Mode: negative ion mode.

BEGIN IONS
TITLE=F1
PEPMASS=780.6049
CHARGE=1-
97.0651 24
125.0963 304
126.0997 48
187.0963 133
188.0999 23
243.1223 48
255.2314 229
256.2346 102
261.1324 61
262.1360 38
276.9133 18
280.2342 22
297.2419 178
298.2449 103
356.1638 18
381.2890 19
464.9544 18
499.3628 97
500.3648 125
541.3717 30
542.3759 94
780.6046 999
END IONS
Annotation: Ion C46H83O9-, likely [M-H]- of C46H84O9; structure open. The selected precursor is its M+1 isotope peak. Confidence 0.91. Eluted at 4.8 min. Energy setting: 35.

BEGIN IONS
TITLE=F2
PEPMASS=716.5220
129.9712 193
144.0097 156
255.2338 475 C16H31O2-
281.2489 905 C18H33O2-
386.2111 181
460.2696 208
716.5260 999 C39H75NO8P- (precursor)
END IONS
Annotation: Probably PE 34:1, C39H76NO8P, as [M-H]-. Confidence 0.75. Eluted at 7.6 min. Energy setting: 35.

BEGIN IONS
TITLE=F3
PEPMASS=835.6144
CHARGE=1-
104.0270 30
109.0802 25
133.8280 40
153.1277 40 C10H17O-
197.1168 82 C11H17O3-
215.1274 99 C11H19O4-
246.7894 43
281.2470 114 C18H33O2-
329.7048 44
374.1393 48
499.6670 59
553.4086 47
587.3553 45
699.5579 999
725.1052 45
789.4492 91
789.6110 566 C43H86N2O8P-
END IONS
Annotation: Ion formula probably C44H88N2O10P-. Another ion of the same compound would help confirm this. Confidence 0.82. Eluted at 8.0 min. Energy setting: 35.

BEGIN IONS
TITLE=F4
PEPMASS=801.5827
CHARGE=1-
97.0652 63 C6H9O-
100.0818 34
112.9506 41
125.0963 999 C8H13O-
134.1439 44
142.8615 52
150.8117 43
151.1118 74 C10H15O-
169.1218 56
169.1347 54
187.0965 409 C9H15O4-
241.2836 61
243.1227 177
261.1329 214
279.2313 68
281.2472 699
295.2263 998
314.6997 60
492.0417 70
525.3781 693
539.3573 511
659.5112 68
END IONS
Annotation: Ion C46H82NaO9-, likely [M+Na-2H]- of C46H84O9; structure open. Another ion of the same compound would help confirm this. Confidence 0.86. Eluted at 5.3 min. Energy setting: 35.

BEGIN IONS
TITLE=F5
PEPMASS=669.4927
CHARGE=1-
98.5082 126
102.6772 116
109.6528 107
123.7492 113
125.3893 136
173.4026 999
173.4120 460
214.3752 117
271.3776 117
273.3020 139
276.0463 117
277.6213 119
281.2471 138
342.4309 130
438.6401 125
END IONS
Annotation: Ion formula probably C38H69O9-. Another ion of the same compound would help confirm this. Much of the strong signal is not assigned to this ion. Eluted at 5.1 min. Energy setting: 35.

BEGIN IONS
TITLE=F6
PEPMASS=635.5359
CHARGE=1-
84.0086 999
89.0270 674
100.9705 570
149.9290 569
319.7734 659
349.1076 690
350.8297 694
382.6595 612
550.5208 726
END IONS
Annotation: Likely inorganic or metal-containing ion. Confidence 0.65. Eluted at 8.1 min. Energy setting: 35.

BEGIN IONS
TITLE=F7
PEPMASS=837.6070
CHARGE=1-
115.9066 126
116.9799 141 CH2NaO5-
135.9895 154
149.8135 169
158.9647 173
169.1228 240 C10H17O2-
224.1924 215
225.1121 287
253.2146 261
255.2314 598 C16H31O2-
262.1821 212
273.3423 206
281.2463 542
517.6926 220
566.0605 229
642.6573 209 C44H84NO-
700.5636 235
701.5596 779
746.1880 253
773.5956 388
791.6122 999
END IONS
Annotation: The ion is C45H87N2NaO8P-. Another ion of the same compound would help confirm this. Confidence 0.90. Eluted at 8.1 min. Energy setting: 35.

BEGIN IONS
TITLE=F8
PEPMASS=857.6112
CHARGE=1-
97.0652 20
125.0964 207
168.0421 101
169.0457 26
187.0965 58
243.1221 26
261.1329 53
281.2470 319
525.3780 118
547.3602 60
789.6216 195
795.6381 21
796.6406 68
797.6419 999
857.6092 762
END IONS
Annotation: The ion is C49H86NaO10-. Another ion of the same compound would help confirm this. Eluted at 8.4 min. Energy setting: 35.

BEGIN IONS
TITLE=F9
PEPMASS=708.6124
85.9770 112
103.8725 103
123.0466 114
125.0973 999 C8H13O-
126.1004 264
187.0980 324 C9H15O4-
225.1862 221 C14H25O2-
226.1896 211
243.1241 154 C12H19O5-
254.2198 135
255.2335 403 C16H31O2-
295.3221 123
343.8637 107
388.3605 110 C26H46NO-
397.0847 113
469.3150 131
470.3211 217
499.3641 166
500.3687 422
662.6116 687 C42H80NO4-
END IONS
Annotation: A weak lead: Cer 42:2;O3, C42H81NO4, [M+HCOO]-. A better scan would help confirm this. Confidence 0.67. The spectrum may be mixed. Eluted at 6.7 min. Energy setting: 35.

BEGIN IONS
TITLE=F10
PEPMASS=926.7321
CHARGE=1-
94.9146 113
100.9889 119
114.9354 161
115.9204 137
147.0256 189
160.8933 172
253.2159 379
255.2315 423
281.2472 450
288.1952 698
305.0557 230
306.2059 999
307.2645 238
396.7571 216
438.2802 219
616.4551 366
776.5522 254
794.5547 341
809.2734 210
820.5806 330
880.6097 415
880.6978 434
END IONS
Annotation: Ion formula probably C61H97O6-. Eluted at 9.3 min. Energy setting: 35.

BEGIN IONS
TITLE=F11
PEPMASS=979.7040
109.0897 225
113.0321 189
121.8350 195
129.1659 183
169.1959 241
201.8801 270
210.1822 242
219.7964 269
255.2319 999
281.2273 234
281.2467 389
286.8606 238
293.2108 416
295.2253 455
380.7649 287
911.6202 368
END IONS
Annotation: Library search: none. No formula scored well. Eluted at 6.6 min. Energy setting: 35.

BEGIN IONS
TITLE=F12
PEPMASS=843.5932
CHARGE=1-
94.1179 144
111.0810 524 C7H11O-
125.1038 215
143.8160 232
187.8172 286
191.8016 251
221.1531 342
236.1043 421
281.2471 881
282.2502 748
318.1955 308
357.3571 310
776.6108 999
END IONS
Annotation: Ion formula probably C48H84NaO10-. Another ion of the same compound would help confirm this. Confidence 0.52. Eluted at 8.1 min. Energy setting: 35.

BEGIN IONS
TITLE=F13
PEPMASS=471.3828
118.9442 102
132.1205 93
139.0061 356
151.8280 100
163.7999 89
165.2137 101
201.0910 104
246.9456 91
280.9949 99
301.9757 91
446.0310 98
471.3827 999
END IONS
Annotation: Ion formula probably C31H51O3-. Eluted at 8.0 min. Energy setting: 35.

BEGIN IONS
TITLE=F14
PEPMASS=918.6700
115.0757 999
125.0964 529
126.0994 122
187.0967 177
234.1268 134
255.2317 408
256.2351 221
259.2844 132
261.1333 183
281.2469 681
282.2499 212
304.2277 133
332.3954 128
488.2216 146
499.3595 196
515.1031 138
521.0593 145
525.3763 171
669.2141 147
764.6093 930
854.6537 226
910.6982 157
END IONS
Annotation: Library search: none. No formula scored well. The spectrum may be mixed. Eluted at 8.4 min. Energy setting: 35.

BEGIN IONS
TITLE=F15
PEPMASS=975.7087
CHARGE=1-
125.0965 202 C8H13O-
129.0551 189 C6H9O3-
143.1800 52 C10H23-
155.8091 67
160.9315 57
181.1225 164 C11H17O2-
207.1017 123 C12H15O3-
225.1119 87 C12H17O4-
241.2719 62
243.1227 123 C12H19O5-
255.2318 105 C16H31O2-
281.2471 999 C18H33O2-
435.4197 81 C29H55O2-
525.3771 282
531.8530 76
581.4016 130 C33H57O8-
596.4529 82
684.8664 73
789.6226 402 C48H85O8-
845.6472 998 C51H89O9-
889.4837 101
975.6984 859
END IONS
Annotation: Ion formula probably C57H99O12-. Confidence 0.55. Eluted at 7.1 min. Energy setting: 35.

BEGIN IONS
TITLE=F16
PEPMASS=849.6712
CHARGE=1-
93.0486 43
93.9138 50
139.1118 355 C9H15O-
148.8287 71
151.1992 76
168.0424 203 C4H11NO4P-
180.9548 98 C3H2O7P-
201.1122 273 C10H17O4-
253.1533 98 C13H21N2O3-
257.1393 89
281.2472 762 C18H33O2-
306.1690 86 C17H24NO4-
328.1189 97
420.2354 115
422.2532 108 C23H36NO6-
539.3922 569
775.1639 101
789.6458 999 C44H90N2O7P-
803.6373 816
849.6741 130 C46H94N2O9P- (precursor)
END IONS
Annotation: A weak lead: SM 40:0;O3, C45H93N2O7P, [M+HCOO]-. A better scan would help confirm this. Confidence 0.64. Eluted at 8.6 min. Energy setting: 35.

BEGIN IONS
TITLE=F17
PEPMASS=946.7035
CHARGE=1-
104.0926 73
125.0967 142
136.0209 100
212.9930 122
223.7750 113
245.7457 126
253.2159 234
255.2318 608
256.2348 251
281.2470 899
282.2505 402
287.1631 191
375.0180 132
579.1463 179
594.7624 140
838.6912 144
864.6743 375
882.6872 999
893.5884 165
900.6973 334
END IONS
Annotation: Ion formula probably C56H97O11-. The selected precursor is its M+1 isotope peak. Confidence 0.86. Eluted at 9.0 min. Energy setting: 35.

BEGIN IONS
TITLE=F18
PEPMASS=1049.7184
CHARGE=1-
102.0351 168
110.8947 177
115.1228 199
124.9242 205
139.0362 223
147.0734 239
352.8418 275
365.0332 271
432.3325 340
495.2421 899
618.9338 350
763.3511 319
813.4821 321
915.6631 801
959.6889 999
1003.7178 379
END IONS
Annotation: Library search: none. No formula scored well. Neutral losses: CH2O2 to 1003.7178. Eluted at 5.2 min. Energy setting: 35.

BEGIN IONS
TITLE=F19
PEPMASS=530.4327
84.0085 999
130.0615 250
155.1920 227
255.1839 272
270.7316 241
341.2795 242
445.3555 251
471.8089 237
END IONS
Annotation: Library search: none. Ranked ion formulas (unconfirmed): C32H56N3O3- (score 0.19, explains 67%). The spectrum may be mixed. Eluted at 6.3 min. Energy setting: 35.

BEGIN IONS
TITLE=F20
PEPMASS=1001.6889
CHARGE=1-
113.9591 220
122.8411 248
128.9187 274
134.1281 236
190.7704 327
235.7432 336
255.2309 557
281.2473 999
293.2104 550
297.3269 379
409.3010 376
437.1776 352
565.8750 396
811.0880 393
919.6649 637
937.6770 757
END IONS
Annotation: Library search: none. No formula scored well. Neutral losses: CH2O2 + H2O to 937.6770. Eluted at 5.6 min. Energy setting: 35.

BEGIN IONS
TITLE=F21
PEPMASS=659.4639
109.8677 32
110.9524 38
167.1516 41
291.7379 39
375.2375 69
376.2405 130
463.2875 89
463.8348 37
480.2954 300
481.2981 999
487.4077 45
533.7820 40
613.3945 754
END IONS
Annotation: Ion formula probably C36H68O8P-. Another ion of the same compound would help confirm this. The spectrum may be mixed. Eluted at 5.3 min. Energy setting: 35.

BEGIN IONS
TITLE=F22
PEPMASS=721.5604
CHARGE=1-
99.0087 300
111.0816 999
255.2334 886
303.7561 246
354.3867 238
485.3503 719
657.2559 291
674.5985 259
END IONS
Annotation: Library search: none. Ranked ion formulas (unconfirmed): C43H77O8- (score 0.78, explains 71%). If right, neutral C43H78O8, [M-H]-. Under C43H77O8-: fragment formulas: 485.3503 C27H49O7-, 255.2334 C16H31O2-, 111.0816 C7H11O-, 99.0087 C4H3O3-. Eluted at 8.1 min. Energy setting: 35.

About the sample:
Sample origin: Homo sapiens
MS platform: Obitrap ID-X Tribrid
Clinical group: deceased body donor
Decomposition stage: Fresh
Time: 2-10 days (fresh, pre-placement)
Method: HILIC, negative ESI, metabolomics
Material: tibial bone
Data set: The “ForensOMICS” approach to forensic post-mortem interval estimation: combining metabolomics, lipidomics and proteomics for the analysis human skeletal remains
